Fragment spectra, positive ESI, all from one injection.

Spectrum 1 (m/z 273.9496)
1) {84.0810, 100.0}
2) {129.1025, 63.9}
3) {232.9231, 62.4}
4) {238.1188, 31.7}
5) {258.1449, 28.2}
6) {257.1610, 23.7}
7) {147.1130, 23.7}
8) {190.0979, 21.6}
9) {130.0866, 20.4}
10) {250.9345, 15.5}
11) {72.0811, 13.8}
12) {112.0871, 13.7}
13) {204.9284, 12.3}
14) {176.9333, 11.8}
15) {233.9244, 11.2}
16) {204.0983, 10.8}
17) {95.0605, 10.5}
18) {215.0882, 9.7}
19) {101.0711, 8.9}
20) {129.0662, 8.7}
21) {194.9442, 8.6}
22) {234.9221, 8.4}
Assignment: Likely inorganic or metal-containing ion. A better scan would help confirm this. Retention time: 0.2 min.

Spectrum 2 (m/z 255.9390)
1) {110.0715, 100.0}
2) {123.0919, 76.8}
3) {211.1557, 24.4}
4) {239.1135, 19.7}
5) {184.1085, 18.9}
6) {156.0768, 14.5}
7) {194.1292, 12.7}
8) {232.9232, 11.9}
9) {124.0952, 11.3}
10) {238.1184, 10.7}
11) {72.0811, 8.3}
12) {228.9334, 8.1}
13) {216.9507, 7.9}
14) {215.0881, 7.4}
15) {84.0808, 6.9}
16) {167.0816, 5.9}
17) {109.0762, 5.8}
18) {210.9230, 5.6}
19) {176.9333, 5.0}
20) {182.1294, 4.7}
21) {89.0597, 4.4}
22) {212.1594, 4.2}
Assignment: Likely inorganic or metal-containing ion. A better scan would help confirm this. Retention time: 0.2 min.

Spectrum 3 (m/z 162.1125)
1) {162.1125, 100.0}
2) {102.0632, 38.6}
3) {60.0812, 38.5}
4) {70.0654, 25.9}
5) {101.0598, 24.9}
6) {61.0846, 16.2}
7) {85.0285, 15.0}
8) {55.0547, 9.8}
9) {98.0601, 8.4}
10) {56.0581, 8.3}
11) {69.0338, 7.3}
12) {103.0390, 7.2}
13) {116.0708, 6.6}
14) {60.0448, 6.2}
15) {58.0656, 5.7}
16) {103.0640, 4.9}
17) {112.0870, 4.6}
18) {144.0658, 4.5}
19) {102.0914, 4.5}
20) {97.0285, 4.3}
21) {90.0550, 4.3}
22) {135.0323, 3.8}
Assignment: The ion is C7H16NO3+. Retention time: 0.2 min.
Annotated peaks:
  162.1125 precursor
  116.0708 C5H10NO2+ (C2H6O lost)
  103.0390 C4H7O3+ (C3H9N lost)
  102.0914 C5H12NO+ (C2H4O2 lost)
  101.0598 C5H9O2+ (C2H7NO lost)
  98.0601 C5H8NO+ (C2H8O2 lost)
  90.0550 C3H8NO2+ (C4H8O lost)
  85.0285 C4H5O2+ (C3H11NO lost)
  70.0654 C4H8N+ (C3H8O3 lost)
  69.0338 C4H5O+ (C3H11NO2 lost)
  60.0812 C3H10N+
  60.0448 C2H6NO+
  58.0656 C3H8N+
  55.0547 C4H7+

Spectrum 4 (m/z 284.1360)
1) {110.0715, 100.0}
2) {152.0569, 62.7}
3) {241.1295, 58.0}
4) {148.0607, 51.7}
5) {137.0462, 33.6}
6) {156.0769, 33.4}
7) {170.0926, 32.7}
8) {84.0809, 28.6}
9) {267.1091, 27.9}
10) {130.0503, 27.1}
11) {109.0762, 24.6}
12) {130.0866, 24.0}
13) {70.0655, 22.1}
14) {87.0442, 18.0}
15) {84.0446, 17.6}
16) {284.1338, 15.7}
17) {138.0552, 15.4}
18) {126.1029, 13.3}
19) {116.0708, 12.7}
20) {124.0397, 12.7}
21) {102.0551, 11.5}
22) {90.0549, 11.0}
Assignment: C11H18N5O4+; most likely C11H17N5O4 as [M+H]+. No structure assigned. Retention time: 0.2 min.
Annotated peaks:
  284.1338 precursor
  267.1091 C11H15N4O4+ (NH3 lost)
  241.1295 C10H17N4O3+ (HNCO lost)
  170.0926 C7H12N3O2+
  156.0769 C6H10N3O2+
  152.0569 C5H6N5O+
  148.0607 C5H10NO4+
  138.0552 C7H8NO2+
  137.0462 C5H5N4O+
  130.0866 C6H12NO2+
  130.0503 C5H8NO3+
  126.1029 C6H12N3+
  124.0397 C6H6NO2+
  116.0708 C5H10NO2+
  110.0715 C5H8N3+
  109.0762 C6H9N2+
  102.0551 C4H8NO2+
  90.0549 C3H8NO2+
  87.0442 C4H7O2+
  84.0809 C5H10N+
  84.0446 C4H6NO+
  70.0655 C4H8N+

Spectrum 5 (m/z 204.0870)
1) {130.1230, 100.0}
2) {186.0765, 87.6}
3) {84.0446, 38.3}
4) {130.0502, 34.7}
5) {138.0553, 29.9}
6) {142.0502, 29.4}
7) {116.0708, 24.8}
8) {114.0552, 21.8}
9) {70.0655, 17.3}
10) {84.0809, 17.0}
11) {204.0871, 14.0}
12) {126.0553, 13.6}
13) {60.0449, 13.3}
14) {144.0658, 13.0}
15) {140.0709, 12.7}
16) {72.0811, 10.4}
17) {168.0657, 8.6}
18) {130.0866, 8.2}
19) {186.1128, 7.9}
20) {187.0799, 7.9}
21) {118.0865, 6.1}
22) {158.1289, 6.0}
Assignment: C8H14NO5+; most likely C8H13NO5 as [M+H]+. No structure assigned. Retention time: 0.3 min.
Annotated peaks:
  204.0871 precursor
  186.0765 C8H12NO4+ (H2O lost)
  168.0657 C8H10NO3+ (2 H2O lost)
  144.0658 C6H10NO3+ (C2H4O2 lost)
  142.0502 C6H8NO3+ (C2H6O2 lost)
  140.0709 C7H10NO2+ (CH2O2 + H2O lost)
  138.0553 C7H8NO2+ (CH6O3 lost)
  130.0866 C6H12NO2+ (C2H2O3 lost)
  130.0502 C5H8NO3+ (C3H6O2 lost)
  126.0553 C6H8NO2+ (C2H6O3 lost)
  118.0865 C5H12NO2+ (C3H2O3 lost)
  116.0708 C5H10NO2+ (C3H4O3 lost)
  114.0552 C5H8NO2+ (C3H6O3 lost)
  84.0809 C5H10N+
  84.0446 C4H6NO+
  72.0811 C4H10N+
  70.0655 C4H8N+
  60.0449 C2H6NO+

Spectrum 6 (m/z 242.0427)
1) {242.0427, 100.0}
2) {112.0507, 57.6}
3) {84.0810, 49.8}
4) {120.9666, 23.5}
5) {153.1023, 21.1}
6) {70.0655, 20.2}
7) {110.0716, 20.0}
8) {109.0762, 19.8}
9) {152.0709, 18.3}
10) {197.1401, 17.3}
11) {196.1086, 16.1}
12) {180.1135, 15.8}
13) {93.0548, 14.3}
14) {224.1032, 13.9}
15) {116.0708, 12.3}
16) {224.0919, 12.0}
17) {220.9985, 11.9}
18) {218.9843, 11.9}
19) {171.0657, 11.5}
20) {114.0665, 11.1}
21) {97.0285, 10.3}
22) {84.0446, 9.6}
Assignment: The ion is C8H13KNO5+. This ion alone may not settle the call. Retention time: 0.3 min.

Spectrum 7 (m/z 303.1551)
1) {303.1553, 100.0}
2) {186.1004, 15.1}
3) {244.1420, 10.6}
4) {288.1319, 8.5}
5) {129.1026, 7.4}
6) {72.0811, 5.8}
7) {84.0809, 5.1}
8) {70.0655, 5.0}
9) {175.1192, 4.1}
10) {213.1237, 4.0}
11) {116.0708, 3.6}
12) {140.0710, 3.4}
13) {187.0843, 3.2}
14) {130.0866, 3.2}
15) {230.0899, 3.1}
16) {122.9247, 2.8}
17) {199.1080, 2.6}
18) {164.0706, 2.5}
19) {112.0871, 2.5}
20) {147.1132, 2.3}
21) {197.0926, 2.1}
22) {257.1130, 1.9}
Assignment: Precursor loses C2H6O to 257.1130. Small ions: 147.1132 C6H15N2O2+, 140.0710 C7H10NO2+, 130.0866 C6H12NO2+, 129.1026 C6H13N2O+, 116.0708 C5H10NO2+, 112.0871 C5H10N3+, 84.0809 C5H10N+, 72.0811 C4H10N+, 70.0655 C4H8N+. Tentative formulas, best first: C13H23N2O6+ (score 0.46, explains 88%). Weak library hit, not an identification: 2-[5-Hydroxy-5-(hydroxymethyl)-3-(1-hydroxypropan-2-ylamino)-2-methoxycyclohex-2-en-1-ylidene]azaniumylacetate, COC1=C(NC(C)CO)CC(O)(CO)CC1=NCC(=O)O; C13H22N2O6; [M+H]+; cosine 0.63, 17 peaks. Retention time: 0.3 min.

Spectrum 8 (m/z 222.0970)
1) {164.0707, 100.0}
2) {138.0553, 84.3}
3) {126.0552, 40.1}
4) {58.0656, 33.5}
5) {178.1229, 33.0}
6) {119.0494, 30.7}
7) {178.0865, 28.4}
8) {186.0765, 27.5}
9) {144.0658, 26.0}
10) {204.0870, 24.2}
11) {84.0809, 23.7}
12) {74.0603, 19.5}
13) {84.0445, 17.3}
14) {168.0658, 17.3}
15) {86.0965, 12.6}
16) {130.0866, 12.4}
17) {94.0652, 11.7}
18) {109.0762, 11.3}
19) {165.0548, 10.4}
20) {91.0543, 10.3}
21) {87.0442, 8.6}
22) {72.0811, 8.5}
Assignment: Best ion formula, uncertain: C8H16NO6+. Retention time: 0.3 min.
Annotated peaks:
  204.0870 C8H14NO5+ (H2O lost)
  186.0765 C8H12NO4+ (2 H2O lost)
  168.0658 C8H10NO3+ (3 H2O lost)
  144.0658 C6H10NO3+ (C2H6O3 lost)
  138.0553 C7H8NO2+ (CH8O4 lost)
  130.0866 C6H12NO2+ (C2H4O4 lost)
  126.0552 C6H8NO2+ (C2H8O4 lost)
  94.0652 C6H8N+
  91.0543 C7H7+
  87.0442 C4H7O2+
  86.0965 C5H12N+
  84.0809 C5H10N+
  84.0445 C4H6NO+
  74.0603 C3H8NO+
  72.0811 C4H10N+
  58.0656 C3H8N+
Possible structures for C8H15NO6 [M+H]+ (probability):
  0.26 N-acetylglucosamine, CC(=O)NC1C(O)OC(CO)C(O)C1O
  0.03 CC(=O)NC1C(O)C(O)OC(CO)C1O
  0.71 something else

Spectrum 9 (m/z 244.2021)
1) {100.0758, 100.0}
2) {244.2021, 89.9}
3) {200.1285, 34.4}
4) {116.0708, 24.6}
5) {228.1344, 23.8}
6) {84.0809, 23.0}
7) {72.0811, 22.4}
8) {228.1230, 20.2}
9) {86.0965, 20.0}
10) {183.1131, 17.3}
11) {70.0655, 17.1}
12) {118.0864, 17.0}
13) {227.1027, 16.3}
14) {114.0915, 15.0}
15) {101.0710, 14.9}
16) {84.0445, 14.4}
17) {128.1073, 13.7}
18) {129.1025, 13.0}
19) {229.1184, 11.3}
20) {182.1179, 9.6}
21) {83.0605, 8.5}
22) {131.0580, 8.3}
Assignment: Small ions: 129.1025 C6H13N2O+, 128.1073 C7H14NO+, 118.0864 C5H12NO2+, 116.0708 C5H10NO2+, 114.0915 C6H12NO+, 101.0710 C4H9N2O+, 100.0758 C5H10NO+, 86.0965 C5H12N+, 84.0809 C5H10N+, 84.0445 C4H6NO+, 83.0605 C4H7N2+, 72.0811 C4H10N+, 70.0655 C4H8N+. Retention time: 0.4 min.

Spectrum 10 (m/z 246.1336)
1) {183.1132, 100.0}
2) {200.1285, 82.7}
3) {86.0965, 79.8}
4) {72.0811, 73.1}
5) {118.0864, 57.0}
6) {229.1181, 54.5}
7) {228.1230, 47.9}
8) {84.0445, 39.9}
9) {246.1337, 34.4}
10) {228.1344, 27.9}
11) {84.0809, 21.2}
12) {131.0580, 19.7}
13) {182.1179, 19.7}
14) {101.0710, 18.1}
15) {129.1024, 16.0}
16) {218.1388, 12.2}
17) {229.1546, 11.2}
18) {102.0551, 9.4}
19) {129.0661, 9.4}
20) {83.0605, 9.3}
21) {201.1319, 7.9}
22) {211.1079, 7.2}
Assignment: The ion is C11H20NO5+. Retention time: 0.4 min.
Annotated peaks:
  246.1337 precursor
  228.1230 C11H18NO4+ (H2O lost)
  218.1388 C10H20NO4+ (CO lost)
  200.1285 C10H18NO3+ (CH2O2 lost)
  182.1179 C10H16NO2+ (CH2O2 + H2O lost)
  118.0864 C5H12NO2+
  102.0551 C4H8NO2+
  86.0965 C5H12N+
  84.0809 C5H10N+
  84.0445 C4H6NO+
  72.0811 C4H10N+

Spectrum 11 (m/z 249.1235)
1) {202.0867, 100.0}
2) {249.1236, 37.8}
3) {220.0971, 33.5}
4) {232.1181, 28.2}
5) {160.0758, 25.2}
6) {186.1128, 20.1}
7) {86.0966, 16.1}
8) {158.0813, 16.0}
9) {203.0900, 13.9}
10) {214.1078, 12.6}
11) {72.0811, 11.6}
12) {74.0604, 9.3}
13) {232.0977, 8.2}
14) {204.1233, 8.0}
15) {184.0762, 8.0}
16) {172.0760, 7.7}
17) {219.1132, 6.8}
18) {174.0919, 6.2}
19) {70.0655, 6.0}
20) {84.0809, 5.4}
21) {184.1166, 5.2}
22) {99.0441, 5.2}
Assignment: Best ion formula, uncertain: C13H17N2O3+. This ion alone may not settle the call. Retention time: 0.4 min.
Annotated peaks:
  249.1236 precursor
  232.0977 C13H14NO3+ (NH3 lost)
  220.0971 C12H14NO3+ (CH3N lost)
  219.1132 C12H15N2O2+ (CH2O lost)
  202.0867 C12H12NO2+ (CH5NO lost)
  184.0762 C12H10NO+ (CH7NO2 lost)
  174.0919 C11H12NO+ (C2H5NO2 lost)
  172.0760 C11H10NO+ (C2H7NO2 lost)
  160.0758 C10H10NO+ (C3H7NO2 lost)
  158.0813 C7H12NO3+ (C6H5N lost)
  99.0441 C5H7O2+
  86.0966 C5H12N+
  84.0809 C5H10N+
  74.0604 C3H8NO+
  72.0811 C4H10N+
  70.0655 C4H8N+

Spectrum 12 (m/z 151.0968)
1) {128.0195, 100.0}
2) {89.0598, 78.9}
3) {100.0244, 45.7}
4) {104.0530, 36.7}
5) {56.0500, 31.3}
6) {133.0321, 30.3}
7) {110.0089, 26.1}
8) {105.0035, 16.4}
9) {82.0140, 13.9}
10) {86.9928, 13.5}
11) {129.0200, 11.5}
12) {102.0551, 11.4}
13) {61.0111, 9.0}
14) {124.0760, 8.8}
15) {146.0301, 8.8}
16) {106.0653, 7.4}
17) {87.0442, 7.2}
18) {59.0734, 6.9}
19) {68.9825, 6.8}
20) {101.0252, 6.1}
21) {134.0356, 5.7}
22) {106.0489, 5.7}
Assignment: The ion is C6H15O4+. Some main peaks are unassigned, so the spectrum may be mixed. Retention time: 0.4 min.

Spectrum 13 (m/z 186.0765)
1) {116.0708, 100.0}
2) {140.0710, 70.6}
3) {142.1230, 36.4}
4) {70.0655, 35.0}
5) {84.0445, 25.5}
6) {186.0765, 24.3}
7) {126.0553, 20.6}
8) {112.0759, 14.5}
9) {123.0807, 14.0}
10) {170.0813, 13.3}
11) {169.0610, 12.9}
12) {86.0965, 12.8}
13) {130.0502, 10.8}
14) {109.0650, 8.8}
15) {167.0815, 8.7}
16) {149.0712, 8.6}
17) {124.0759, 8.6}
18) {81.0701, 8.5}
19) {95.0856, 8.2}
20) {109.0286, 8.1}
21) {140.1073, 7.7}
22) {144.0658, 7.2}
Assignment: C8H12NO4+; most likely C8H11NO4 as [M+H]+. No structure assigned. A better scan would help confirm this. Retention time: 0.4 min.
Annotated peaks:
  186.0765 precursor
  144.0658 C6H10NO3+ (C2H2O lost)
  140.0710 C7H10NO2+ (CH2O2 lost)
  130.0502 C5H8NO3+ (C3H4O lost)
  126.0553 C6H8NO2+ (C2H4O2 lost)
  124.0759 C7H10NO+ (CH2O3 lost)
  116.0708 C5H10NO2+ (C3H2O2 lost)
  112.0759 C6H10NO+ (C2H2O3 lost)
  109.0650 C7H9O+ (CH3NO3 lost)
  109.0286 C6H5O2+ (C2H7NO2 lost)
  95.0856 C7H11+ (CHNO4 lost)
  86.0965 C5H12N+ (C3O4 lost)
  84.0445 C4H6NO+
  81.0701 C6H9+
  70.0655 C4H8N+
Possible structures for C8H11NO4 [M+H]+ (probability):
  0.19 1-(2-oxopropanoyl)pyrrolidine-2-carboxylic acid, CC(=O)C(=O)N1CCCC1C(=O)O
  0.81 something else

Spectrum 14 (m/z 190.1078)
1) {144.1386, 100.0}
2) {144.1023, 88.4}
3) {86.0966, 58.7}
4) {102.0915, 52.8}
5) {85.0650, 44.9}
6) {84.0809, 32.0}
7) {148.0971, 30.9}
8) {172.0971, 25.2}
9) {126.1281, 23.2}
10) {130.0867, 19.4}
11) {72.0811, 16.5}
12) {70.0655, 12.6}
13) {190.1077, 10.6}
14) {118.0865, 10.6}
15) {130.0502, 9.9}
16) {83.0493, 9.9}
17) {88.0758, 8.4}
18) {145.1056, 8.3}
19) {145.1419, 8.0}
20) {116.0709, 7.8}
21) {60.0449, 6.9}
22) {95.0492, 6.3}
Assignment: The ion is C8H16NO4+. Likely class: Carboxylic acids and derivatives. Retention time: 0.5 min.
Annotated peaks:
  190.1077 precursor
  172.0971 C8H14NO3+ (H2O lost)
  148.0971 C6H14NO3+ (C2H2O lost)
  144.1023 C7H14NO2+ (CH2O2 lost)
  130.0867 C6H12NO2+ (C2H4O2 lost)
  130.0502 C5H8NO3+ (C3H8O lost)
  118.0865 C5H12NO2+ (C3H4O2 lost)
  116.0709 C5H10NO2+ (C3H6O2 lost)
  102.0915 C5H12NO+ (C3H4O3 lost)
  95.0492 C6H7O+ (C2H9NO3 lost)
  88.0758 C4H10NO+
  86.0966 C5H12N+
  85.0650 C5H9O+
  84.0809 C5H10N+
  83.0493 C5H7O+
  72.0811 C4H10N+
  70.0655 C4H8N+
  60.0449 C2H6NO+

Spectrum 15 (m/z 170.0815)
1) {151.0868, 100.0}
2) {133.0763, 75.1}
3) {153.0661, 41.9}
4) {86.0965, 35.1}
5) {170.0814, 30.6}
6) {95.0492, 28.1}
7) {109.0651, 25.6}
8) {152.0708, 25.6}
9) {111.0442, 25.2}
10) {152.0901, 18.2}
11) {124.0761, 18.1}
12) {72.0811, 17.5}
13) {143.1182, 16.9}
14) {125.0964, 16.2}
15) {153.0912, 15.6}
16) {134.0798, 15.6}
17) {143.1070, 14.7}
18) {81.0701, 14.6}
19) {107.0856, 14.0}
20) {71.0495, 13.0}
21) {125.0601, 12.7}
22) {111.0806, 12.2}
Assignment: Best ion formula, uncertain: C8H12NO3+. Retention time: 0.5 min.

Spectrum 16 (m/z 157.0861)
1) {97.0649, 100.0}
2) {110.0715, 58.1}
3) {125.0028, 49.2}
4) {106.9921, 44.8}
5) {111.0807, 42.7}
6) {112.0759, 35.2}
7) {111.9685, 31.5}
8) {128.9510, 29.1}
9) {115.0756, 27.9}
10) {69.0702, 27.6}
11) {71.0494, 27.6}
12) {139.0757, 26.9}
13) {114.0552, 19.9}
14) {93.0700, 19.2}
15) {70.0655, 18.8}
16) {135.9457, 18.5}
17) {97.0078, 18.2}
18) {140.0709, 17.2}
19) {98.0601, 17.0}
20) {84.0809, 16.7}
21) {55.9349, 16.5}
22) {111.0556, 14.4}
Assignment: Precursor loses H2O to 139.0757, C2H2O to 115.0756, CH2O2 to 111.0807, C2H4O2 to 97.0649. Small ions: 139.0757 C8H11O2+, 115.0756 C6H11O2+, 114.0552 C5H8NO2+, 112.0759 C6H10NO+, 111.0807 C7H11O+, 111.0556 C5H7N2O+, 110.0715 C5H8N3+, 98.0601 C5H8NO+, 97.0649 C6H9O+, 93.0700 C7H9+, 84.0809 C5H10N+, 71.0494 C4H7O+, 69.0702 C5H9+. Retention time: 0.5 min.

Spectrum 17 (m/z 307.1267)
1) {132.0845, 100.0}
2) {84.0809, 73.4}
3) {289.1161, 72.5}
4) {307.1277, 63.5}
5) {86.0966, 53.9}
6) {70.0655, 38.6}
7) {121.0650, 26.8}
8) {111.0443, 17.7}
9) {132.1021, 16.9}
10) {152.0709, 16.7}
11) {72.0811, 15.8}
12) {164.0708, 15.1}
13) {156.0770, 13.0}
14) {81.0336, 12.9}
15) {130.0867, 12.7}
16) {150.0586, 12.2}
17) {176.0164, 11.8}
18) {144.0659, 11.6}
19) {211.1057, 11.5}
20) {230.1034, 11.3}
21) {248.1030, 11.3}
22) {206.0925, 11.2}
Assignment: The ion is C13H20N2NaO5+. Likely class: Carboxylic acids and derivatives. This ion alone may not settle the call. Retention time: 0.5 min.
Annotated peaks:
  307.1277 precursor
  289.1161 C13H18N2NaO4+ (H2O lost)
  248.1030 C12H17NaO4+•
  230.1034 C10H16NO5+ (C3H4NNa lost)
  211.1057 C8H16N2NaO3+ (C5H4O2 lost)
  164.0708 C9H10NO2+
  152.0709 C8H10NO2+
  144.0659 C6H10NO3+
  132.1021 C6H14NO2+
  130.0867 C6H12NO2+
  121.0650 C8H9O+
  111.0443 C6H7O2+
  86.0966 C5H12N+
  84.0809 C5H10N+
  81.0336 C5H5O+
  72.0811 C4H10N+
  70.0655 C4H8N+

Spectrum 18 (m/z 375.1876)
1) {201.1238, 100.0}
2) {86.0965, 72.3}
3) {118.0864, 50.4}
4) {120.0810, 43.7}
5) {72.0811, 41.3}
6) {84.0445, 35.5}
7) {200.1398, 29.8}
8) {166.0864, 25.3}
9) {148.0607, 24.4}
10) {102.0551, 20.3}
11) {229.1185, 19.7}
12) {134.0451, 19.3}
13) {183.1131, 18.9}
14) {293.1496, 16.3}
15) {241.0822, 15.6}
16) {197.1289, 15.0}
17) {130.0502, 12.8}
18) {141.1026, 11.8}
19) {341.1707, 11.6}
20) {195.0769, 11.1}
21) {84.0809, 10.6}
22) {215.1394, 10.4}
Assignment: Best ion formula, uncertain: C15H27N4O7+. Retention time: 0.5 min.
Annotated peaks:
  241.0822 C10H13N2O5+
  229.1185 C10H17N2O4+
  215.1394 C10H19N2O3+
  201.1238 C9H17N2O3+
  200.1398 C9H18N3O2+
  197.1289 C10H17N2O2+
  195.0769 C9H11N2O3+
  183.1131 C9H15N2O2+
  166.0864 C9H12NO2+
  148.0607 C5H10NO4+
  141.1026 C7H13N2O+
  134.0451 C4H8NO4+
  130.0502 C5H8NO3+
  120.0810 C8H10N+
  118.0864 C5H12NO2+
  102.0551 C4H8NO2+
  86.0965 C5H12N+
  84.0809 C5H10N+
  84.0445 C4H6NO+
  72.0811 C4H10N+
Possible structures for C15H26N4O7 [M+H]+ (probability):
  0.11 Asp-Ile-Gln, CCC(C)C(NC(=O)C(N)CC(=O)O)C(=O)NC(CCC(N)=O)C(=O)O
  0.04 Asp-Leu-Gln, CC(C)CC(NC(=O)C(N)CC(=O)O)C(=O)NC(CCC(N)=O)C(=O)O
  0.04 CCC(C)C(NC(=O)C(N)CC(=O)O)C(=O)NC(CCC(=O)O)C(N)=O (in silico)
  0.81 something else

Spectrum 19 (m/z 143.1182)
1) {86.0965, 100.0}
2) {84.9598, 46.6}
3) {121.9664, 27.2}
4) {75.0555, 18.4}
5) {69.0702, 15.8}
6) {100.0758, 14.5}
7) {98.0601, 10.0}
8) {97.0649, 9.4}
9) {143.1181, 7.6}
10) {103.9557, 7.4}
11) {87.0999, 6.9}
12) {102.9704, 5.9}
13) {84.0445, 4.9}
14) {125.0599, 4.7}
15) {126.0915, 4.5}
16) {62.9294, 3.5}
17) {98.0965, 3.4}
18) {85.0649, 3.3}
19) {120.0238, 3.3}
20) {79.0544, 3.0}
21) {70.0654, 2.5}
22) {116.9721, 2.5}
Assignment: Best ion formula, uncertain: C7H15N2O+. Retention time: 0.6 min.
Annotated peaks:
  143.1181 precursor
  126.0915 C7H12NO+ (NH3 lost)
  100.0758 C5H10NO+ (C2H5N lost)
  98.0601 C5H8NO+ (C2H7N lost)
  97.0649 C6H9O+ (CH6N2 lost)
  86.0965 C5H12N+ (C2H3NO lost)
  84.0445 C4H6NO+ (C3H9N lost)
  75.0555 C2H7N2O+ (C5H8 lost)
  69.0702 C5H9+ (C2H6N2O lost)

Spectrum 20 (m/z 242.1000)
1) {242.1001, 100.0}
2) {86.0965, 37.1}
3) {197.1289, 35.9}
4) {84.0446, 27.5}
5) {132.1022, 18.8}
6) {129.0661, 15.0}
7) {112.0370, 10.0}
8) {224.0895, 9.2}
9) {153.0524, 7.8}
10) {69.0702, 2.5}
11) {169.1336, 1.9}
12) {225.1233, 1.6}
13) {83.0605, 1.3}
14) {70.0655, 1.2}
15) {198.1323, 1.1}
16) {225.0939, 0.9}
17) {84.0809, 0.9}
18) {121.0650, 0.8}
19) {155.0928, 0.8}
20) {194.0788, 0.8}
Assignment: [M+Na]+ of C9H17NO5; best candidate, uncertain: pantothenic acid, CC(C)(CO)C(O)C(=O)NCCC(=O)O. Retention time: 0.6 min.
Annotated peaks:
  242.1001 precursor
  224.0895 C9H15NNaO4+ (H2O lost)
  153.0524 C6H10NaO3+ (C3H7NO2 lost)
  132.1022 C6H14NO2+
  112.0370 C3H7NNaO2+
  86.0965 C5H12N+
  84.0446 C4H6NO+
  69.0702 C5H9+
Possible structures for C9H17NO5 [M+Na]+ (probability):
  0.60 pantothenic acid, CC(C)(CO)C(O)C(=O)NCCC(=O)O
  0.40 something else

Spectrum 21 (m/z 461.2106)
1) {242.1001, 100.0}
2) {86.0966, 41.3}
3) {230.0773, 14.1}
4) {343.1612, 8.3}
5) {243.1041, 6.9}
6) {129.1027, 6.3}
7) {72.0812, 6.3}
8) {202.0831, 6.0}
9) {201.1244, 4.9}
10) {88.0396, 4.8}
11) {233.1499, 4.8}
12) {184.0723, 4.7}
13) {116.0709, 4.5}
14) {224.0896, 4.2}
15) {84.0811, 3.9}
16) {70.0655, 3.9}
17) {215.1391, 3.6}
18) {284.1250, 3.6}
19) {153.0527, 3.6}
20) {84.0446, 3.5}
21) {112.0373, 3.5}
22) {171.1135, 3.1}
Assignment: Best ion formula, uncertain: C18H34N2NaO10+. Retention time: 0.6 min.
Annotated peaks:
  343.1612 C13H27O10+
  242.1001 C9H17NNaO5+
  233.1499 C10H21N2O4+
  224.0896 C9H15NNaO4+
  129.1027 C6H13N2O+
  116.0709 C5H10NO2+
  88.0396 C3H6NO2+
  86.0966 C5H12N+
  72.0812 C4H10N+

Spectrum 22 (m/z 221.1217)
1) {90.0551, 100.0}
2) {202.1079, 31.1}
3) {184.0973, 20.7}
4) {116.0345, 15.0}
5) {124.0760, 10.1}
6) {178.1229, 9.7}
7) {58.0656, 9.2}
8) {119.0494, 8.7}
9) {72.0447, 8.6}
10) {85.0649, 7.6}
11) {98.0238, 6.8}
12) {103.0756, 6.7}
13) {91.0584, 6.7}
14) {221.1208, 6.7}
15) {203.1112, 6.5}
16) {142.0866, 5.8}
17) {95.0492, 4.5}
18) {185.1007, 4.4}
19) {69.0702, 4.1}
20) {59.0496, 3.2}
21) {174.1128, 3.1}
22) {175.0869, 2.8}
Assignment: [M+H]+ of C9H17NO5, probably pantothenic acid, CC(C)(CO)C(O)C(=O)NCCC(=O)O. The selected precursor is its M+1 isotope peak. Retention time: 0.6 min.

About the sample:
Source: Homo sapiens
Mass spectrometer: Q Exactive
Study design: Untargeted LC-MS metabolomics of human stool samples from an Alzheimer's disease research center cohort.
Material: stool
Data set: U19 Stanford ADRC Samples
